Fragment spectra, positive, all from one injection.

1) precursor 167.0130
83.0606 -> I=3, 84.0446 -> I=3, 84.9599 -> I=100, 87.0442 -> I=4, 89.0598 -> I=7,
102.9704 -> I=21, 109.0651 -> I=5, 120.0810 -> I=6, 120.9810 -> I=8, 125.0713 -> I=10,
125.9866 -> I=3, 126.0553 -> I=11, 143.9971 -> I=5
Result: Reads as calcium adduct ion (CaC5H7N2O2+). (p = 0.65). tR 0.2 min.

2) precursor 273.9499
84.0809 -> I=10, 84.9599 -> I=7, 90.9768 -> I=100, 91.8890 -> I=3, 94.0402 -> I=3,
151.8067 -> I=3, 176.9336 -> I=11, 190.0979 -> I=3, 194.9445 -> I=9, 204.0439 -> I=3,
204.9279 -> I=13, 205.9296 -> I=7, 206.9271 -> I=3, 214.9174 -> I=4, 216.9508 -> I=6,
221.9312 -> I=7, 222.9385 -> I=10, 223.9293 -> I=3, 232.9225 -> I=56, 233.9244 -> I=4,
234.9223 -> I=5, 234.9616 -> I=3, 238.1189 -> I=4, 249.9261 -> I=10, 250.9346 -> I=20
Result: Reads as inorganic or metal-containing ion. (p = 0.80). tR 0.2 min.

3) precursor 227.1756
55.0548 -> I=6 = C4H7+, 57.0689 -> I=5, 80.9481 -> I=7, 82.0557 -> I=4, 83.0858 -> I=7 = C6H11+,
90.9768 -> I=41, 91.8906 -> I=6, 98.9547 -> I=5, 100.1122 -> I=100 = C6H14N+, 101.1155 -> I=11,
103.9012 -> I=5, 109.0650 -> I=6 = C7H9O+, 113.9640 -> I=6, 123.0809 -> I=7, 128.9511 -> I=10,
135.0809 -> I=6 = C9H11O+ loss of C3H12N2O, 163.9404 -> I=25, 169.0858 -> I=7, 175.1825 -> I=6, 181.9510 -> I=9,
186.9568 -> I=13, 209.1653 -> I=23 = C12H21N2O+ loss of H2O, 227.1753 -> I=51 = C12H23N2O2+ precursor
Result: Best ion formula, uncertain: C12H23N2O2+. (p = 0.81). tR 0.1 min.
Structure candidates for C12H22N2O2 [M+H]+, most likely first: 1,8-diazacyclotetradecane-2,7-dione, O=C1CCCCC(=O)NCCCCCCN1: 24% | not listed: 76%

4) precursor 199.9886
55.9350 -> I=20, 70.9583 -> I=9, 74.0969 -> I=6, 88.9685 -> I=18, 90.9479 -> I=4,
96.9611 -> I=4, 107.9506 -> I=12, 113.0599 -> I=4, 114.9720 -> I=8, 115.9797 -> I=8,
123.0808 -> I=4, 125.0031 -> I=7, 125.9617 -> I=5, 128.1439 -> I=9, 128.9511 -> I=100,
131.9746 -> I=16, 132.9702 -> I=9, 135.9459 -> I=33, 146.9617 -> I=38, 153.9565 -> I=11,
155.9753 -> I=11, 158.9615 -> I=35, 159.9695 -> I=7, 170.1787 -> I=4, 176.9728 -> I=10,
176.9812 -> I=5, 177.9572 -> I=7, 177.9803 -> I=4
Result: Reads as inorganic or metal-containing ion. (p = 0.80). tR 0.1 min.

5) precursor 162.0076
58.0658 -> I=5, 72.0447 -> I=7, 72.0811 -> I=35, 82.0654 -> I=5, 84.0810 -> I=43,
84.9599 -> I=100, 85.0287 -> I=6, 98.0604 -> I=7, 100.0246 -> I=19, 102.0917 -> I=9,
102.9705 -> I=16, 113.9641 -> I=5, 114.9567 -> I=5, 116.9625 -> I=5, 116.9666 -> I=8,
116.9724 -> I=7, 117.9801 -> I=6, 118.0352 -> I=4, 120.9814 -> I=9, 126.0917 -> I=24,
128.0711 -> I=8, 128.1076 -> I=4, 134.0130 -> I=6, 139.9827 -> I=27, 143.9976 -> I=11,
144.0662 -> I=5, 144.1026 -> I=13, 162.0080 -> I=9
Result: Reads as inorganic or metal-containing ion. A better scan would help confirm this. (p = 0.78). tR 0.2 min.

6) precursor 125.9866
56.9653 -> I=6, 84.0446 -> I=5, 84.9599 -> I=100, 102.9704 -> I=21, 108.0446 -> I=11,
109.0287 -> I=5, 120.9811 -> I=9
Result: Reads as calcium adduct ion (CaC3H4NO2+). (p = 0.65). tR 0.1 min.

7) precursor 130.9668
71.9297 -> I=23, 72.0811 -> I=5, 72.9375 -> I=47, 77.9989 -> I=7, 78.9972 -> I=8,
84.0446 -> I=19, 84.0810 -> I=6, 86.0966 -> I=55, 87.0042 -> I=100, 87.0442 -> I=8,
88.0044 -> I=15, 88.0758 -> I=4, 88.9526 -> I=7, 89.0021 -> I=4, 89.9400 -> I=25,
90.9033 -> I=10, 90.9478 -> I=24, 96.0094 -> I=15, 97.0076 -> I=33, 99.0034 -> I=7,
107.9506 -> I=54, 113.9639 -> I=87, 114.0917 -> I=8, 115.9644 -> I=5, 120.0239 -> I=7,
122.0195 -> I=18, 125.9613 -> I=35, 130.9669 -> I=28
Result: Reads as iron adduct ion (FeC2H5NO2+). (p = 0.97). tR 0.1 min.

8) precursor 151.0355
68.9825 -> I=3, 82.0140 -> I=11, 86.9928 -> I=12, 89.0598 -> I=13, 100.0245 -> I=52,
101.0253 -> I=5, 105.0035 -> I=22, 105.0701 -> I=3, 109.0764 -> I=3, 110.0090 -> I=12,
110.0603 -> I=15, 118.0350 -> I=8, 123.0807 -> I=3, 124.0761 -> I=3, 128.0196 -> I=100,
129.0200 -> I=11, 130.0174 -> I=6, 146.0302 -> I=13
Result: Reads as magnesium adduct ion (MgC5H7N2O2+). (p = 0.79). tR 0.1 min.

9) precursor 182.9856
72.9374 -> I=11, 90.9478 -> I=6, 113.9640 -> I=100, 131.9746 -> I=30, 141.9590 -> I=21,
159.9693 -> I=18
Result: Reads as inorganic or metal-containing ion. (p = 0.80). tR 0.1 min.

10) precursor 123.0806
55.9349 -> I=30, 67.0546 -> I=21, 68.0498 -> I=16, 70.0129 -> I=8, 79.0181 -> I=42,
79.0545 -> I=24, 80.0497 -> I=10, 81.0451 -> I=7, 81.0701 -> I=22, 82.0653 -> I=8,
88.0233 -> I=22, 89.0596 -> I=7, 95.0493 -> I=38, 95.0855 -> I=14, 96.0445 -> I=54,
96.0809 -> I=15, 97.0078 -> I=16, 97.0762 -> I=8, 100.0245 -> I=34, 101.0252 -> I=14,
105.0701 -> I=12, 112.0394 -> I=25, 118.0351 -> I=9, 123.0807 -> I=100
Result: Ion C8H11O+, likely [M+H]+ of C8H10O; structure open. tR 0.1 min.

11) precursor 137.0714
55.9349 -> I=11, 67.0546 -> I=8 = C5H7+ loss of C2H2N2O, 72.9375 -> I=3, 81.0700 -> I=5 = C6H9+ loss of CN2O, 82.0652 -> I=7 = C5H8N+ loss of C2HNO,
83.0492 -> I=3 = C5H7O+ loss of C2H2N2, 88.9686 -> I=4, 90.9477 -> I=3, 91.0544 -> I=12, 93.0700 -> I=5,
95.0605 -> I=32 = C5H7N2+ loss of C2H2O, 95.0855 -> I=8, 96.0444 -> I=13 = C5H6NO+ loss of C2H3N, 96.0637 -> I=4, 97.0650 -> I=3 = C6H9O+ loss of CN2,
109.0650 -> I=6, 110.0603 -> I=14 = C6H8NO+ loss of HCN, 110.0967 -> I=4, 111.0447 -> I=3, 111.0556 -> I=14 = C5H7N2O+ loss of C2H2,
113.9639 -> I=9, 114.9717 -> I=5, 120.0448 -> I=5 = C7H6NO+ loss of NH3, 120.0810 -> I=3, 121.0399 -> I=3 = C6H5N2O+ loss of CH4,
128.9511 -> I=24, 131.9745 -> I=3, 137.0714 -> I=100 = C7H9N2O+ precursor
Result: Best ion formula, uncertain: C7H9N2O+. (p = 0.73). tR 0.2 min.

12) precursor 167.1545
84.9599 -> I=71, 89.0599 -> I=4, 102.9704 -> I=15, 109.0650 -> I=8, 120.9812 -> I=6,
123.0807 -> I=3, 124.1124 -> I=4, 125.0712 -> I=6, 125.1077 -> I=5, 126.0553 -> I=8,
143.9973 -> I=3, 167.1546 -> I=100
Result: Best ion formula, uncertain: C10H19N2+. This spectrum alone may not be enough to confirm it. tR 0.1 min.

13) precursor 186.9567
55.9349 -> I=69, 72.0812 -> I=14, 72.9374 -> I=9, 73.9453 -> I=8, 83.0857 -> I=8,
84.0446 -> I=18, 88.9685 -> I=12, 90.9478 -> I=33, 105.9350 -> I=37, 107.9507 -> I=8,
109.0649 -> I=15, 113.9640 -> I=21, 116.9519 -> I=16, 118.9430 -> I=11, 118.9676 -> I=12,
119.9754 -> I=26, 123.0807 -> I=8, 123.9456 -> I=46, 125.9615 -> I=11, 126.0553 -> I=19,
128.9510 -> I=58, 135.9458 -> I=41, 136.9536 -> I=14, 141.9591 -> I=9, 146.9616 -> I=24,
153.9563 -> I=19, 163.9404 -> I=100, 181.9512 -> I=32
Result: Reads as inorganic or metal-containing ion. (p = 0.80). tR 0.1 min.

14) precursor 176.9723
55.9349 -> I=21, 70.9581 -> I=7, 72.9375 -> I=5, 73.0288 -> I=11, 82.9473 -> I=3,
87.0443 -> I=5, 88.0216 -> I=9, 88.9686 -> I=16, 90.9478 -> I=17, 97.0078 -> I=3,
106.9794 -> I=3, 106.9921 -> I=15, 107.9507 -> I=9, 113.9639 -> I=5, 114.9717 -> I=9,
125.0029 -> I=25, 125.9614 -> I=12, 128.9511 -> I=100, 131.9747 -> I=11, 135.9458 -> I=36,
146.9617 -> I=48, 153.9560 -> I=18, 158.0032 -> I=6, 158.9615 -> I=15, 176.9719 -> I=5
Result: Reads as inorganic or metal-containing ion. (p = 0.80). tR 0.1 min.

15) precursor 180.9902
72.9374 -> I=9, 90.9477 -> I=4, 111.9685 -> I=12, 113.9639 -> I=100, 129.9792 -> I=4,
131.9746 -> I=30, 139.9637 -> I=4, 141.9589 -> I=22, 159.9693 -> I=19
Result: Reads as inorganic or metal-containing ion. (p = 0.80). tR 0.1 min.

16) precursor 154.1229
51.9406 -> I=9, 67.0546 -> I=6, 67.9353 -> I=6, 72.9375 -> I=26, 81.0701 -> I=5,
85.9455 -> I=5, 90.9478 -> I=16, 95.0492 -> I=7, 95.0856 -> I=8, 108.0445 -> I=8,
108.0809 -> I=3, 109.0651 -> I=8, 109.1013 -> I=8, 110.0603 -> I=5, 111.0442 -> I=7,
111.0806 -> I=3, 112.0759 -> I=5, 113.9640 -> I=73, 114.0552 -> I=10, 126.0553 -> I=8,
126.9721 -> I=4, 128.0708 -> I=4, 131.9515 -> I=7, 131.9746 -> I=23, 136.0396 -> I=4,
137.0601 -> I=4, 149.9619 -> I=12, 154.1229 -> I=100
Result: Best ion formula, uncertain: C9H16NO+. A better scan would help confirm this. Some main peaks are unassigned, so the spectrum may be mixed. tR 0.1 min.

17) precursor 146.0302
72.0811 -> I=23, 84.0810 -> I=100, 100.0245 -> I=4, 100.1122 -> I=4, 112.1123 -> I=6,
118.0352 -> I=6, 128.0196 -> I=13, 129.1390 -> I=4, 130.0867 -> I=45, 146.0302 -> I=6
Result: Reads as magnesium adduct ion (MgC3H8NO4+). (p = 0.67). tR 0.2 min.

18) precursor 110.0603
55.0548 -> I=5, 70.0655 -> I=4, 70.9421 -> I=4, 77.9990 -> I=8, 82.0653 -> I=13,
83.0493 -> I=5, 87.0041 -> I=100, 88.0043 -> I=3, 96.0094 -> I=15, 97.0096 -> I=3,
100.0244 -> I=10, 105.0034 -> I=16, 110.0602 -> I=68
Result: Ion formula C6H8NO+; adduct and structure open. A better scan would help confirm this. Some main peaks are unassigned, so the spectrum may be mixed. tR 0.1 min.

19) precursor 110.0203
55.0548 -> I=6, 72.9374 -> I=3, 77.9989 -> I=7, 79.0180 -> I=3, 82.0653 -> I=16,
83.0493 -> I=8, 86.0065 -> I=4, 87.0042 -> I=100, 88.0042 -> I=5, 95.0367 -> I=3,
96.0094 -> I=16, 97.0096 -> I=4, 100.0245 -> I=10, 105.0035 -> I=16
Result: Reads as magnesium adduct ion (MgC2H4N3O+). (p = 0.91). tR 0.1 min.

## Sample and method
Source: Mus musculus
Acquired on: Q Exactive
Sample metadata: material: feces; treatment: mono-colonized with Bacteroides dorei
Study: Mono-Colonized GF Reporter Mice
Repository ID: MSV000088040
